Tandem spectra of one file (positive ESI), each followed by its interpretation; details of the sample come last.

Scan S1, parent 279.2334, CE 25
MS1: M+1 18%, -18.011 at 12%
	mz: 80.9488, int: 52
	mz: 81.0708, int: 31 C6H9+ (loss of C12H22O2)
	mz: 93.0706, int: 15 C7H9+ (loss of C11H22O2)
	mz: 95.0865, int: 41 C7H11+ (loss of C11H20O2)
	mz: 107.0863, int: 19 C8H11+ (loss of C10H20O2)
	mz: 109.1021, int: 29 C8H13+ (loss of C10H18O2)
	mz: 119.0864, int: 9 C9H11+ (loss of C9H20O2)
	mz: 121.1020, int: 25 C9H13+ (loss of C9H18O2)
	mz: 123.1174, int: 16 C9H15+ (loss of C9H16O2)
	mz: 133.1022, int: 10 C10H13+ (loss of C8H18O2)
	mz: 135.0817, int: 8 C9H11O+ (loss of C9H20O)
	mz: 135.1174, int: 18 C10H15+ (loss of C8H16O2)
	mz: 137.1327, int: 9 C10H17+ (loss of C8H14O2)
	mz: 141.1280, int: 10 C9H17O+ (loss of C9H14O)
	mz: 145.1019, int: 8 C11H13+ (loss of C7H18O2)
	mz: 147.1175, int: 8 C11H15+ (loss of C7H16O2)
	mz: 149.0242, int: 75
	mz: 149.0968, int: 8 C10H13O+ (loss of C8H18O)
	mz: 153.1279, int: 7 C10H17O+ (loss of C8H14O)
	mz: 155.1445, int: 9 C10H19O+ (loss of C8H12O)
	mz: 159.1171, int: 7
	mz: 164.9213, int: 18
	mz: 219.0578, int: 12
	mz: 219.2117, int: 9 C16H27+ (loss of C2H4O2)
	mz: 233.2272, int: 8
	mz: 243.2119, int: 19 C18H27+ (loss of 2 H2O)
	mz: 261.2226, int: 28 C18H29O+ (loss of H2O)
	mz: 279.2323, int: 100 C18H31O2+ precursor
Composition C18H31O2+; not identified further. Likely class: Fatty Acyls. Estimated probability 1.00. Retention time: 21.7 min.

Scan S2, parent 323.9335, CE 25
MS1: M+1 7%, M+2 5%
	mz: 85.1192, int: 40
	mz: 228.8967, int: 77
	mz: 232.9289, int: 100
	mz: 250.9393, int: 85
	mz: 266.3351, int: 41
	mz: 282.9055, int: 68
Reads as inorganic or metal-containing ion. Estimated probability 0.80. Retention time: 21.7 min.

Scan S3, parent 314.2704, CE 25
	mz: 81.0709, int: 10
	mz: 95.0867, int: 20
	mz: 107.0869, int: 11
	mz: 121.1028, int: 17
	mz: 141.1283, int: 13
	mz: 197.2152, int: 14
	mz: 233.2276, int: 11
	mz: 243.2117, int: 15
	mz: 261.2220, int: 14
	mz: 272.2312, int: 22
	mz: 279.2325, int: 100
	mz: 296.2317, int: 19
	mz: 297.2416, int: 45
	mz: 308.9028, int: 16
Low-mass fragments fit 141.1283 C9H17O+, 107.0869 C8H11+, 95.0867 C7H11+, 81.0709 C6H9+. The spectrum may be mixed. Retention time: 21.7 min.

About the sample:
Source: Mus musculus
Mass spectrometer: Thermo Q Exactive Plus Orbitrap
Study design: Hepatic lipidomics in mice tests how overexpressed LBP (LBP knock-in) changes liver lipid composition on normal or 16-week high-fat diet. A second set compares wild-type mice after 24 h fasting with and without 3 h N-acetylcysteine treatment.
Sample: genotype: wild type; treatment: high-fat diet; method: positive mode, reversed phase C18; material: liver; time: 16 weeks
Title: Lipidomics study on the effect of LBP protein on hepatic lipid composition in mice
